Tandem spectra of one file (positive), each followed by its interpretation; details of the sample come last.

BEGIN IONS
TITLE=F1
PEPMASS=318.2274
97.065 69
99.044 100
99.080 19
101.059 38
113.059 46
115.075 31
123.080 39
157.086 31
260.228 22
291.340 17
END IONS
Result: Ion formula probably C16H32NO5+. The spectrum may be mixed. RT = 1755 s CE 30.
Assigned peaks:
  97.065 C6H9O+
  99.044 C5H7O2+
  99.080 C6H11O+
  101.059 C5H9O2+
  113.059 C6H9O2+
  115.075 C6H11O2+
  123.080 C8H11O+
  157.086 C8H13O3+

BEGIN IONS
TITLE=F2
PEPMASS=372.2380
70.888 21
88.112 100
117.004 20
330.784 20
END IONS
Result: Ion formula probably C19H34NO6+. A better scan would help confirm this. The spectrum may be mixed. RT = 1755 s CE 30.
Assigned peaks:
  88.112 C5H14N+

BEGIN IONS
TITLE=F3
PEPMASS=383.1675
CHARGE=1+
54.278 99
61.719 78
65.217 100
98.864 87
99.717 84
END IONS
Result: Ion formula probably C17H28NaO8+. Another ion of the same compound would help confirm this. Much of the strong signal is not assigned to this ion. The spectrum may be mixed. RT = 1756 s CE 30.

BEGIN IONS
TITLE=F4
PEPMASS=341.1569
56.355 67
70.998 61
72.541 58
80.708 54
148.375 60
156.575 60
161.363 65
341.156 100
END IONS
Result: Ion formula probably C15H26NaO7+. Another ion of the same compound would help confirm this. Much of the strong signal is not assigned to this ion. The spectrum may be mixed. RT = 1756 s CE 30.

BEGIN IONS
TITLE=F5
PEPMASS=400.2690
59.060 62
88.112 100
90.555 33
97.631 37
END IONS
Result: Ion formula probably C21H38NO6+. A better scan would help confirm this. Much of the strong signal is not assigned to this ion. The spectrum may be mixed. RT = 1756 s CE 30.

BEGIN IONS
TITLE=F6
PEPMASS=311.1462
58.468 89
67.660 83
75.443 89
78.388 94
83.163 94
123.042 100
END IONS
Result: Ion formula probably C14H24NaO6+. Another ion of the same compound would help confirm this. Much of the strong signal is not assigned to this ion. The spectrum may be mixed. RT = 1756 s CE 30.

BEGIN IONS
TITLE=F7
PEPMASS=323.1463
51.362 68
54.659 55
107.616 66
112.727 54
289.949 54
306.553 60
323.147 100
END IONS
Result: Ion formula C15H24NaO6+; adduct and structure open. Another ion of the same compound would help confirm this. Much of the strong signal is not assigned to this ion. The spectrum may be mixed. RT = 1756 s CE 30.

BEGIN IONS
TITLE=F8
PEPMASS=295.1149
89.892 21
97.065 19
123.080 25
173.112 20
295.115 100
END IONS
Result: C13H20NaO6+; most likely C13H20O6 as [M+Na]+. No structure assigned. Another ion of the same compound would help confirm this. The spectrum may be mixed. RT = 1756 s CE 30.
Assigned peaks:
  97.065 C6H9O+
  123.080 C8H11O+
  295.115 C13H20NaO6+ (precursor)

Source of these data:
Species: Caenorhabditis elegans
Instrument: Thermo Orbitrap ID-X Tribrid
Study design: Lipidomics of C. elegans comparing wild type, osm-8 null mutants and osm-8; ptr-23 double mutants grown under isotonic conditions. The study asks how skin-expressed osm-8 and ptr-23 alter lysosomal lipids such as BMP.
Sample: time: day 1 adult; genotype: osm-8(dr170) mutant; method: positive mode lipidomics, C18; medium: NGM plates with OP50, 51 mM NaCl; material: whole worms (day 1 adults)
Study: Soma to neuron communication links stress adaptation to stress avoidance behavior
